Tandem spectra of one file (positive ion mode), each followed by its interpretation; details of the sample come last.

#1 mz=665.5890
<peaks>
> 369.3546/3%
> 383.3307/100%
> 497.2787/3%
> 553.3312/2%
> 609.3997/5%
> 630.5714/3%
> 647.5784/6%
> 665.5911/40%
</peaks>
Tentative composition C45H77O3+. (p = 0.68). Elutes at 9.6 min.
Peak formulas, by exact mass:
- m/z 665.5911 C45H77O3+ (precursor)
- m/z 647.5784 C45H75O2+ (loss of H2O)
- m/z 383.3307 C27H43O+
Candidates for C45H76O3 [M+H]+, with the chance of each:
- CCCCCCCCC=CCCCCCCCC(=O)OC1CCC2(C)C(=CC(=O)C3C2CCC2(C)C(C(C)CCCC(C)C)CCC32)C1 (0.19)
- CCCCCCCCC=CCCCCCCCC(=O)OC1CCC2(C)C(CCC3=C4C(=O)CC(C(C)CCCC(C)C)C4(C)CCC32)C1 (0.10)
- CCCCCC=CCC=CCCCCCCCC(=O)OC1CC(O)CC2=CCC3C4CCC(C(C)CCCC(C)C)C4(C)CCC3C21C (0.04)
- something else (0.67)

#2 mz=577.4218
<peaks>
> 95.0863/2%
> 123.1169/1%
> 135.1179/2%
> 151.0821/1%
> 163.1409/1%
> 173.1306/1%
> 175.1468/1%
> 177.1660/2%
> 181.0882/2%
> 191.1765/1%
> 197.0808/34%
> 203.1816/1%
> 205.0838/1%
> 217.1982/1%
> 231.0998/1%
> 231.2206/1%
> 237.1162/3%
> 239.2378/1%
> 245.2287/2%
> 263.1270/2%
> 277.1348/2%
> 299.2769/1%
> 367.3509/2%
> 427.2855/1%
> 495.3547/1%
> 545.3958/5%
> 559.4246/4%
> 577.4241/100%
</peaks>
Precursor loses CH4O to 545.3958. By mass alone: 135.1179 C10H15+. Elutes at 10.0 min.

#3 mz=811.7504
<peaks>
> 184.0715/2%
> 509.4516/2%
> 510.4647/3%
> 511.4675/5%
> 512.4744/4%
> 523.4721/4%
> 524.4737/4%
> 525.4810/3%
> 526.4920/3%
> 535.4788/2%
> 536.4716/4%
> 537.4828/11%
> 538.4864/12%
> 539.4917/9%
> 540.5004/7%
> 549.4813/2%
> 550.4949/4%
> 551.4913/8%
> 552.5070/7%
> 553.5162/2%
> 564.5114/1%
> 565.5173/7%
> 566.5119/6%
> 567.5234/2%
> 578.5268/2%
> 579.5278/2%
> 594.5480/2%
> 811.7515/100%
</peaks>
Tentative composition C49H99N2O6+. (p = 0.69). Elutes at 10.2 min.
Peak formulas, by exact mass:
- m/z 811.7515 C49H99N2O6+ (precursor)
- m/z 594.5480 C37H72NO4+
- m/z 566.5119 C35H68NO4+
- m/z 565.5173 C36H69O4+
- m/z 553.5162 C35H69O4+
- m/z 549.4813 C30H65N2O6+
- m/z 540.5004 C33H66NO4+
- m/z 538.4864 C33H64NO4+
- m/z 523.4721 C33H63O4+
Candidates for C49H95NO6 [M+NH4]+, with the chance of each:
- CCCCCC(CCCCC)CCOC(=O)CCCCCCCC(CCCCCCCC(=O)OCCC(CCCCC)CCCCC)OC(=O)CCCN(C)C (0.14)
- CCCCCCCCCCCOC(=O)CCCCCC(CCCCCCCC(=O)OC(CCCCCCCC)CCCCCCCC)OC(=O)CCCN(C)C (0.04)
- something else (0.82)

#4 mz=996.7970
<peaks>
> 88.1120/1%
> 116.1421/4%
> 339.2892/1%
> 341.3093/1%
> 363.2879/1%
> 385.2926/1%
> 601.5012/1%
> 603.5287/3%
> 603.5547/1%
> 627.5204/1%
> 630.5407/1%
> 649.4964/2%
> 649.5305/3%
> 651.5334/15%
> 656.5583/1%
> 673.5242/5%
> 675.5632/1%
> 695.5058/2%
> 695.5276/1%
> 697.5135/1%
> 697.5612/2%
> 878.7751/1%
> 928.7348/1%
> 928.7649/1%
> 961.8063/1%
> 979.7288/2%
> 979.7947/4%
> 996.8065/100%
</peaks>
Tentative composition C63H107NNaO6+. This ion alone may not settle the call. (p = 0.79). Elutes at 10.2 min.
Peak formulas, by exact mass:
- m/z 996.8065 C63H107NNaO6+ (precursor)
- m/z 979.7947 C63H106NNaO5+•
- m/z 928.7348 C58H99NNaO6+ (loss of C5H8)
- m/z 697.5135 C45H70NaO4+
- m/z 695.5276 C44H71O6+
- m/z 695.5058 C45H68NaO4+
- m/z 649.5305 C45H70NaO+
- m/z 649.4964 C44H66NaO2+
- m/z 630.5407 C38H73NNaO4+
- m/z 603.5547 C36H75O6+
- m/z 603.5287 C37H72NaO4+
- m/z 601.5012 C42H65O2+
- m/z 88.1120 C5H14N+

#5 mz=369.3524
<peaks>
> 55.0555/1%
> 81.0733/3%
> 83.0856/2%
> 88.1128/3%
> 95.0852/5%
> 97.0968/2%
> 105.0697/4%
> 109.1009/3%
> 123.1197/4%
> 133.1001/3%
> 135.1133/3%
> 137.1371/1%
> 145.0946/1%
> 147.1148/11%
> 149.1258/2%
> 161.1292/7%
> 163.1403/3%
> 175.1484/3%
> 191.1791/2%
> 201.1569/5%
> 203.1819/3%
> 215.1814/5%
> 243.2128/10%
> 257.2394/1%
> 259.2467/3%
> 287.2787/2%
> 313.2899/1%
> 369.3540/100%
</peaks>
Ion formula C27H45+; adduct and structure open. Elutes at 10.5 min.

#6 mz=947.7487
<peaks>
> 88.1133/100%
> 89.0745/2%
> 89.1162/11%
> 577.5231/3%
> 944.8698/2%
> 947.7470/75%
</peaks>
Ion formula C59H104KO6+; adduct and structure open. This ion alone may not settle the call. Elutes at 10.5 min.

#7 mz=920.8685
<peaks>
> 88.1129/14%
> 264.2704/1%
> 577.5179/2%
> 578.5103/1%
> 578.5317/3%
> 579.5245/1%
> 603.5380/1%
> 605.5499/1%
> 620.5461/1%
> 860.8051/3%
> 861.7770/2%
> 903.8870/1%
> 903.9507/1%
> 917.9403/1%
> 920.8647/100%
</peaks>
Ion formula C58H114NO6+; adduct and structure open. This scan alone may not settle the call. (p = 0.95). Elutes at 10.6 min.
Peak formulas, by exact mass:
- m/z 920.8647 C58H114NO6+ (precursor)
- m/z 860.8051 C55H106NO5+ (loss of C3H8O)
- m/z 605.5499 C39H73O4+
- m/z 578.5103 C36H68NO4+
- m/z 577.5179 C37H69O4+
- m/z 264.2704 C18H34N+

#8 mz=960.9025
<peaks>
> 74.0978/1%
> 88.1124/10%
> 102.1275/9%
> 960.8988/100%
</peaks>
Tentative composition C61H118NO6+. (p = 0.78). Elutes at 10.6 min.

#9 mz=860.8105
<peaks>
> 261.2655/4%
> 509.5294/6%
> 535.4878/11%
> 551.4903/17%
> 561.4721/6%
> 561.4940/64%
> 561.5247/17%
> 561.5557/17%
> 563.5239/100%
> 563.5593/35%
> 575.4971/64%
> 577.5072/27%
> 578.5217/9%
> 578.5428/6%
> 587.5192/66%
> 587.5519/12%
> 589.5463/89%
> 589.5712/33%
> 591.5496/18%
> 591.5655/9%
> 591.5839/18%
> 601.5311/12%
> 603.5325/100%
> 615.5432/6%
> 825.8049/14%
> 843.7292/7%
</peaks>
Ion formula C55H106NO5+; adduct and structure open. Class: Glycerolipids. This scan alone may not settle the call. (p = 0.96). Elutes at 10.8 min.
Peak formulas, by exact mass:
- m/z 603.5325 C39H71O4+
- m/z 589.5463 C38H71NO3+•
- m/z 577.5072 C36H67NO4+•
- m/z 561.5247 C37H69O3+
- m/z 509.5294 C34H69O2+

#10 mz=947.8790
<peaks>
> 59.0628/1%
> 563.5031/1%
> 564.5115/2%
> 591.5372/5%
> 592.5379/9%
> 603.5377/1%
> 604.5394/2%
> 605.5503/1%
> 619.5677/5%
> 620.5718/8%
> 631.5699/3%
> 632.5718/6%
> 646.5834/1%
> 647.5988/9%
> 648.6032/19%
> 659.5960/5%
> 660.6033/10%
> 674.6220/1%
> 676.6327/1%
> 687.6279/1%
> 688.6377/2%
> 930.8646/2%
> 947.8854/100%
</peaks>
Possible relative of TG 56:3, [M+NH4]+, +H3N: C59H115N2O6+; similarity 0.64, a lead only. Elutes at 11.0 min.

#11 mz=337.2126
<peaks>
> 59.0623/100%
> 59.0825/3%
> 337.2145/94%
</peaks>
Tentative composition C18H29N2O4+. Elutes at 11.2 min.

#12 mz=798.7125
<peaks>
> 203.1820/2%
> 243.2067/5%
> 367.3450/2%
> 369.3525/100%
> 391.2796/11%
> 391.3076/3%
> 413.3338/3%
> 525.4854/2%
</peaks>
Likely the lipid CE 28:6 (C55H88O2, [M+NH4]+). (p = 0.79). Elutes at 11.3 min.
Peak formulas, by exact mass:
- m/z 369.3525 C27H45+

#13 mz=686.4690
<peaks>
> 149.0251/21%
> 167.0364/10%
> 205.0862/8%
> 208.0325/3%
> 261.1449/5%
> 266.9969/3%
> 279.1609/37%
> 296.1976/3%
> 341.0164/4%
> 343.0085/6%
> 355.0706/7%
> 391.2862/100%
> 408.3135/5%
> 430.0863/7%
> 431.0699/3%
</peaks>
Tentative composition C40H64NO8+. This ion alone may not settle the call. (p = 0.51). Elutes at 11.5 min.
Peak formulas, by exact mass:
- m/z 408.3135 C24H42NO4+
- m/z 391.2862 C24H39O4+
- m/z 279.1609 C16H23O4+
- m/z 205.0862 C12H13O3+

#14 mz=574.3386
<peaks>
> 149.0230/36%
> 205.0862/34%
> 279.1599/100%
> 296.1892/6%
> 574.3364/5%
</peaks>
Tentative composition C32H48NO8+. This ion alone may not settle the call. (p = 0.57). Elutes at 11.5 min.
Peak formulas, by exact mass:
- m/z 574.3364 C32H48NO8+ (precursor)
- m/z 279.1599 C16H23O4+
- m/z 205.0862 C12H13O3+
- m/z 149.0230 C8H5O3+

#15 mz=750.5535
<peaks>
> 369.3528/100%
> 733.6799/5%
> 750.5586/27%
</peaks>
Ranked ion formulas (unconfirmed): C43H76NO9+ (score 0.51, explains 84%). The first would be C43H75NO9 as [M+H]+. Elutes at 11.5 min.

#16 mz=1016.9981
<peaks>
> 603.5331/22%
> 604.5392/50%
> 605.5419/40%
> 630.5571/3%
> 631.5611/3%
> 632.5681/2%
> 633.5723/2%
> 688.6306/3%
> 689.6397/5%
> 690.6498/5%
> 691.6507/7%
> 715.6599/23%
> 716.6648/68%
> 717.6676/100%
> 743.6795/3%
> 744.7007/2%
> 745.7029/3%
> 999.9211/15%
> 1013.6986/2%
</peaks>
Tentative composition C66H130NO5+. (p = 0.71). Elutes at 11.6 min.
Peak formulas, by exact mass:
- m/z 717.6676 C46H87NO4+•
- m/z 716.6648 C47H88O4+•
- m/z 689.6397 C45H85O4+
- m/z 605.5419 C38H71NO4+•
- m/z 604.5392 C39H72O4+•

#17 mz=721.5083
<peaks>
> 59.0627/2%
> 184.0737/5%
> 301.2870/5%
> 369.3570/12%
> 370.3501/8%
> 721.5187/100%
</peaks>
Tentative composition C44H70N2O4P+. This ion alone may not settle the call. Elutes at 11.8 min.

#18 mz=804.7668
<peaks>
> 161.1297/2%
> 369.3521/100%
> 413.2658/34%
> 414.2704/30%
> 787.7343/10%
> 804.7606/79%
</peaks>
A weak lead: CE 28:3, C55H94O2, [M+NH4]+. (p = 0.64). Elutes at 12.1 min.
Peak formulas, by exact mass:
- m/z 804.7606 C55H98NO2+ (precursor)
- m/z 787.7343 C55H95O2+ (loss of NH3)
- m/z 369.3521 C27H45+

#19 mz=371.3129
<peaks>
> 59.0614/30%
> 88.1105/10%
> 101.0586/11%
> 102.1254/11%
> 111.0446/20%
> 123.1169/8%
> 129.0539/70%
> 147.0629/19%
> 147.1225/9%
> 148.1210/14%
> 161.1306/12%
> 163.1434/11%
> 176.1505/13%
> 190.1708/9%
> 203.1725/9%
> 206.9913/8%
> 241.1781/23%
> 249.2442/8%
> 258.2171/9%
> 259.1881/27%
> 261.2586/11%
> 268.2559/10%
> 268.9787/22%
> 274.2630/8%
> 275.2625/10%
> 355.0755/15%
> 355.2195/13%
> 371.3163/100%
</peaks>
By mass alone: 163.1434 C7H19N2O2+, 123.1169 C9H15+, 111.0446 C6H7O2+, 59.0614 C2H7N2+. Elutes at 12.1 min.

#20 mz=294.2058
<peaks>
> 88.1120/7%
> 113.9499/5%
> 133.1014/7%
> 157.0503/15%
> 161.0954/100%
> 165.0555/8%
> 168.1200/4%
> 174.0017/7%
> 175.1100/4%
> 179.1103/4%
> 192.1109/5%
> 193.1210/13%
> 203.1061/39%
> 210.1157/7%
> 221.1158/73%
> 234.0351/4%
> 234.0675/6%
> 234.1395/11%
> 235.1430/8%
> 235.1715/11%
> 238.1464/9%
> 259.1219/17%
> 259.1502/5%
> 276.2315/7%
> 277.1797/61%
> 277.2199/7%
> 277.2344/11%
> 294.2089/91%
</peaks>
Precursor loses NH3 to 277.1797. Ranked ion formulas (unconfirmed): C17H28NO3+ (score 0.73, explains 47%). Assuming C17H28NO3+: assigned ions: 277.1797 C17H25O3+, 221.1158 C13H17O3+, 193.1210 C12H17O2+, 165.0555 C9H9O3+, 161.0954 C11H13O+, 133.1014 C10H13+, 88.1120 C5H14N+. Elutes at 12.4 min.

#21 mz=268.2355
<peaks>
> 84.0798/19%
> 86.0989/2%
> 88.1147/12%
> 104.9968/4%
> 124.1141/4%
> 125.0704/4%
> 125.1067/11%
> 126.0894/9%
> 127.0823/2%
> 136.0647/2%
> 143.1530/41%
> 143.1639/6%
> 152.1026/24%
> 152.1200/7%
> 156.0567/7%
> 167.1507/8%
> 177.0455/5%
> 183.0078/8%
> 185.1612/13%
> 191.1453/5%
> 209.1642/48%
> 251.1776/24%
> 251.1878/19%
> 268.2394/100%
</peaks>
By mass alone: 84.0798 C5H10N+. Often a marker: 84.0798 (lysine or pipecolate immonium); isomers are possible. Elutes at 12.5 min.

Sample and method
Method: positive mode QTOF
Run type: pooled QC
Dataset: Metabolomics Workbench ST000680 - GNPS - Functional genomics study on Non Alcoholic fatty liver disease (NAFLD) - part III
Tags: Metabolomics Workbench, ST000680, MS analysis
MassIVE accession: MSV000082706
